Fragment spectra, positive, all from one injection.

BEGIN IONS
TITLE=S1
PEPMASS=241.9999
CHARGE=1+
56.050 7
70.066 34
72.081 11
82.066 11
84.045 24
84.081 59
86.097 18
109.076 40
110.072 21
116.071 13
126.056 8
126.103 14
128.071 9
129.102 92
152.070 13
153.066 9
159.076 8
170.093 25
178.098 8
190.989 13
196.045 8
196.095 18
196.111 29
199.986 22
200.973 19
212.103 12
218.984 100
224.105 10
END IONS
Likely inorganic or metal-containing ion. A better scan would help confirm this. (p = 0.77). It comes off at 20 s.

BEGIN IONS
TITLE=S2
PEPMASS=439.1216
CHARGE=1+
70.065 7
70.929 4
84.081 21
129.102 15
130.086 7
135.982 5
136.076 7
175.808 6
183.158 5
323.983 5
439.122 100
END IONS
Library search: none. Formula candidates: C14H24N4O10P+ (score 0.16, explains 68%); C19H20N4NaO7+ (score 0.09, explains 68%). By mass alone: 84.081 C5H10N+, 70.065 C4H8N+. It comes off at 20 s.

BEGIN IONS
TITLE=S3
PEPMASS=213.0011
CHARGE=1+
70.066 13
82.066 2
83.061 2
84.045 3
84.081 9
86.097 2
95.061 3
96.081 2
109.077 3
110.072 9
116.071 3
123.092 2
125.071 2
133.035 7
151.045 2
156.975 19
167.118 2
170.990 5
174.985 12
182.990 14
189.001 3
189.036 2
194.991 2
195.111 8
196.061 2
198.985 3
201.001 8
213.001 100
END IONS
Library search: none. No formula scored well. Losses from the precursor: H2O to 194.991, CH2O to 182.990, C2H2O to 170.990, HPO3 to 133.035. It comes off at 21 s.

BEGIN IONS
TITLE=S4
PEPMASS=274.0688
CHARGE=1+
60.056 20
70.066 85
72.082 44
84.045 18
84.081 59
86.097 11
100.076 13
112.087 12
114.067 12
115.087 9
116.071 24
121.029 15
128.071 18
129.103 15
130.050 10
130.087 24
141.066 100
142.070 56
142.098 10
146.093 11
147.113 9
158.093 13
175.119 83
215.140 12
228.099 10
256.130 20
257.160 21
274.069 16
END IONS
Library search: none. No formula scored well. By mass alone: 141.066 C6H9N2O2+, 130.087 C6H12NO2+, 130.050 C5H8NO3+, 129.103 C6H13N2O+, 128.071 C6H10NO2+, 116.071 C5H10NO2+, 115.087 C5H11N2O+, 100.076 C5H10NO+, 86.097 C5H12N+, 84.081 C5H10N+, 84.045 C4H6NO+, 72.082 C4H10N+, 70.066 C4H8N+. It comes off at 21 s.

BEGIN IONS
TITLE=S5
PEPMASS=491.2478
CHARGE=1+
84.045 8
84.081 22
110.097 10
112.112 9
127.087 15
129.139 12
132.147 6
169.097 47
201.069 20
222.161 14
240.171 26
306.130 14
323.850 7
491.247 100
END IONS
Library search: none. No formula scored well. By mass alone: 129.139 C7H17N2+, 127.087 C6H11N2O+, 112.112 C7H14N+, 110.097 C7H12N+, 84.081 C5H10N+, 84.045 C4H6NO+. It comes off at 21 s.

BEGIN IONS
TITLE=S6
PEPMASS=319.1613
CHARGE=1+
60.045 10 C2H6NO+
70.066 50 C4H8N+
72.081 40 C4H10N+
74.061 9 C3H8NO+
84.045 45 C4H6NO+
84.081 78 C5H10N+
86.097 10 C5H12N+
102.055 33 C4H8NO2+
110.072 52 C5H8N3+
116.071 39 C5H10NO2+
128.071 12 C6H10NO2+
129.102 62 C6H13N2O+
130.050 87 C5H8NO3+
130.086 14 C6H12NO2+
144.066 9 C6H10NO3+
147.113 18 C6H15N2O2+
148.061 29 C5H10NO4+
156.077 9 C6H10N3O2+
158.093 13 C6H12N3O2+
159.113 9 C7H15N2O2+
172.060 9 C7H10NO4+
175.120 15 C6H15N4O2+
187.072 9 C7H11N2O4+
204.098 20 C7H14N3O4+
214.071 12 C9H12NO5+
256.128 9
301.149 13
319.163 100 C12H23N4O6+ (precursor)
END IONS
Ion C12H23N4O6+, likely [M+H]+ of C12H22N4O6; structure open. A better scan would help confirm this. (p = 0.70). It comes off at 22 s.

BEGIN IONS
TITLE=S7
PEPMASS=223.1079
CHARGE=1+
55.055 44 C4H7+
59.050 7 C3H7O+
60.056 2
70.066 9 C4H8N+
72.081 3
79.055 3
83.050 22 C5H7O+
84.045 2
84.081 13 C5H10N+
86.097 6 C5H12N+
101.060 90 C5H9O2+
106.029 4
107.049 6 C7H7O+
110.071 2
123.056 100 C6H7N2O+
123.092 32 C7H11N2+
124.039 2
129.102 5
130.086 2
134.027 3
135.045 6 C8H7O2+
163.039 6 C9H7O3+
164.071 3
195.065 2
223.108 94 C11H15N2O3+ (precursor)
END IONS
Tentatively 5-(3-carbamoylpyridin-1-ium-1-yl)pentanoic acid, NC(=O)c1ccc[n+](CCCCC(=O)O)c1 (C11H15N2O3, [M]+). (p = 0.51). It comes off at 22 s.
Structure candidates for C11H15N2O3 [M]+, most likely first: 5-(3-carbamoylpyridin-1-ium-1-yl)pentanoic acid, NC(=O)c1ccc[n+](CCCCC(=O)O)c1 (0.51); 5-(4-carbamoylpyridin-1-ium-1-yl)pentanoic acid, NC(=O)c1cc[n+](CCCCC(=O)O)cc1 (0.12); none of these (0.37)

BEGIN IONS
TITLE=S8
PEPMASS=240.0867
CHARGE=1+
55.055 10 C4H7+
70.066 6 C4H8N+
72.081 5 C4H10N+
83.050 4 C5H7O+
84.045 6 C4H6NO+
84.081 23 C5H10N+
85.065 3 C5H9O+
101.060 18 C5H9O2+
109.076 18
110.060 7 C6H8NO+
110.072 3
112.040 4 C5H6NO2+
123.068 9 C7H9NO+•
126.103 4
129.102 34
139.087 4
140.034 74 C6H6NO3+
140.070 6 C7H10NO2+
150.055 26 C8H8NO2+
153.066 4
166.086 4 C9H12NO2+
170.092 7
191.041 4
194.081 52 C10H12NO3+
217.019 5
222.076 4 C11H12NO4+
222.124 4
240.087 100 C11H14NO5+ (precursor)
END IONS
Ion C11H14NO5+, likely [M+H]+ of C11H13NO5; structure open. (p = 0.89). It comes off at 24 s.

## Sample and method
Species: Homo sapiens
Instrument: Q Exactive
Time: visit T2
Treatment: anti-inflammatory diet
Method: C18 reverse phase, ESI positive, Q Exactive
Material: feces
Extract: methanol-water (1:1)
Clinical group: rheumatoid arthritis
Study: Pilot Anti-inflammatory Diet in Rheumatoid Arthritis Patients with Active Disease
